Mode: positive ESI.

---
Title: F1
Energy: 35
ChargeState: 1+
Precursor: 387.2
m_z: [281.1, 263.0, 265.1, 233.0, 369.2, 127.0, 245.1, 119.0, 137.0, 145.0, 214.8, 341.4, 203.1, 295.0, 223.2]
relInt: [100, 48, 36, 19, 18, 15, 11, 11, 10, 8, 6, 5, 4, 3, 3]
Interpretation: Ion formula probably C22H27O6+. This spectrum alone may not be enough to confirm it. RT = 4338 s

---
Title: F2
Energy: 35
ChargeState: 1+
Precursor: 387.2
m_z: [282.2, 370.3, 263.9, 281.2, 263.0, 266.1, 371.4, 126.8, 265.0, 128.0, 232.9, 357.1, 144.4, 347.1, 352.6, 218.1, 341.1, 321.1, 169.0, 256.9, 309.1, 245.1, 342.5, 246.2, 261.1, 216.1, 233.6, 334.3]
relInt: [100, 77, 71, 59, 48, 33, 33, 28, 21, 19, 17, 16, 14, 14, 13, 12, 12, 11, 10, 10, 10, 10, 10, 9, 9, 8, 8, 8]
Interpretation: Ion formula probably C22H27O6+. This spectrum alone may not be enough to confirm it. RT = 4348 s

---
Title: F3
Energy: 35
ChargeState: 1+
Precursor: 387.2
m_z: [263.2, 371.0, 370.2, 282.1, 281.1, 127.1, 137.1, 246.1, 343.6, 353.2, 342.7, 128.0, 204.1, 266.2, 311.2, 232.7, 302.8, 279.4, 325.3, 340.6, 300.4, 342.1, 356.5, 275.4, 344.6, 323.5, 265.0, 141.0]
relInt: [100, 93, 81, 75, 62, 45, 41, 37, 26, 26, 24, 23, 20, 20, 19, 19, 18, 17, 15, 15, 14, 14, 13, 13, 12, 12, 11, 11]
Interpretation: Ion formula probably C22H27O6+. This spectrum alone may not be enough to confirm it. RT = 4350 s

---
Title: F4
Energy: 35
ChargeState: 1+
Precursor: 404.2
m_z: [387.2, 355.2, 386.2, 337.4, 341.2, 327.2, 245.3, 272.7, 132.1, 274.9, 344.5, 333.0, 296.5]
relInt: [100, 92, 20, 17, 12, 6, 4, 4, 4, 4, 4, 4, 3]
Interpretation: Ion formula probably C22H30NO6+. This spectrum alone may not be enough to confirm it. RT = 4359 s

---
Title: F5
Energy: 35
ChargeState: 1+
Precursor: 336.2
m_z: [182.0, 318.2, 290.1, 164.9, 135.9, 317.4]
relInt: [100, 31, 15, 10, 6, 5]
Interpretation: Ion formula probably C19H30NO4+. This spectrum alone may not be enough to confirm it. RT = 4438 s

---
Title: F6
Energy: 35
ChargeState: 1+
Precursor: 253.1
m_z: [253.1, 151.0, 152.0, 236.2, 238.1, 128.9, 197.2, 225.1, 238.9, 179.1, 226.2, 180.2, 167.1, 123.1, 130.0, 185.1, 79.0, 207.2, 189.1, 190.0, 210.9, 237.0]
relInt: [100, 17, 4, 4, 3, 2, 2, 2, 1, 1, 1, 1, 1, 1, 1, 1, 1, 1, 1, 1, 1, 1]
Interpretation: Ion formula probably C16H13O3+. This spectrum alone may not be enough to confirm it. RT = 4439 s

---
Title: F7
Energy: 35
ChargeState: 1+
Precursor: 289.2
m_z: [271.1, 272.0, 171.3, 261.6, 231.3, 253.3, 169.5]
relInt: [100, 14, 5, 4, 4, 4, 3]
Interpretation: Ion formula probably C16H33O4+. This spectrum alone may not be enough to confirm it. RT = 4441 s

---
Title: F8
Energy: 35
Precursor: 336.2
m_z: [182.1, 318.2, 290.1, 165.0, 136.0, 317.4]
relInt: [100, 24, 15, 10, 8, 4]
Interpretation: Ion formula probably C19H30NO4+. This spectrum alone may not be enough to confirm it. RT = 4441 s

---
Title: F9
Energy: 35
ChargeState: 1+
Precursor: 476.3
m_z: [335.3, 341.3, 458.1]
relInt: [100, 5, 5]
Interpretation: Ion formula probably C23H43NO7P+. A better scan would help confirm this. RT = 4445 s

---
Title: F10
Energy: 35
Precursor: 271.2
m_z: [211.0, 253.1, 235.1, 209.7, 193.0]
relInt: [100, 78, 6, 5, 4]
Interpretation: Ion formula probably C16H31O3+. This spectrum alone may not be enough to confirm it. RT = 4448 s

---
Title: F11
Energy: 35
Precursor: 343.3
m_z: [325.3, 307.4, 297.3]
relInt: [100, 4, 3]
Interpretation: Ion formula probably C20H39O2S+. This spectrum alone may not be enough to confirm it. RT = 4450 s

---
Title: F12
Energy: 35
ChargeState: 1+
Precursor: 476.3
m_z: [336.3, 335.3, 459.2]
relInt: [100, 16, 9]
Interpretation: Ion formula probably C23H43NO7P+. A better scan would help confirm this. RT = 4453 s

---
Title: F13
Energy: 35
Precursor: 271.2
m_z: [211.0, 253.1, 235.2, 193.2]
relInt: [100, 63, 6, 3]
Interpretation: Ion formula probably C16H31O3+. This spectrum alone may not be enough to confirm it. The spectrum may be mixed. RT = 4454 s

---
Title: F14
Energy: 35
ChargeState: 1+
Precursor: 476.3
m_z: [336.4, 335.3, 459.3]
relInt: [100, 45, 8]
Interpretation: Ion formula probably C23H43NO7P+. A better scan would help confirm this. RT = 4456 s

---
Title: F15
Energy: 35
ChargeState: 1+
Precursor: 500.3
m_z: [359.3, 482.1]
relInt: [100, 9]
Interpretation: Ion formula probably C25H43NO7P+. This spectrum alone may not be enough to confirm it. RT = 4458 s

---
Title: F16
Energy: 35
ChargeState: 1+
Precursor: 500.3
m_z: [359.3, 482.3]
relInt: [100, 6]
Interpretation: Ion formula probably C25H43NO7P+. This spectrum alone may not be enough to confirm it. RT = 4460 s

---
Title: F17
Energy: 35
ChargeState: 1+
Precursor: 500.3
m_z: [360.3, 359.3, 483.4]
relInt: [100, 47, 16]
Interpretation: Ion formula probably C25H43NO7P+. This spectrum alone may not be enough to confirm it. RT = 4465 s

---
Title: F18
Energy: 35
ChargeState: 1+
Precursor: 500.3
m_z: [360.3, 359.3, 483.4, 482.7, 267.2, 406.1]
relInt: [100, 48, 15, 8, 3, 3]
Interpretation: Ion formula probably C25H43NO7P+. This spectrum alone may not be enough to confirm it. RT = 4469 s

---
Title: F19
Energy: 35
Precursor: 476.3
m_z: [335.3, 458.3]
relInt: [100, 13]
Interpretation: Ion formula probably C23H43NO7P+. A better scan would help confirm this. RT = 4471 s

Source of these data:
Listed for the study as a whole: food metagenome, blank sample
Mass spectrometer: LTQ-FT (Thermo Fisher Scientific)
Run details: food: Cheese (Parmesan); organism: food metagenome
Data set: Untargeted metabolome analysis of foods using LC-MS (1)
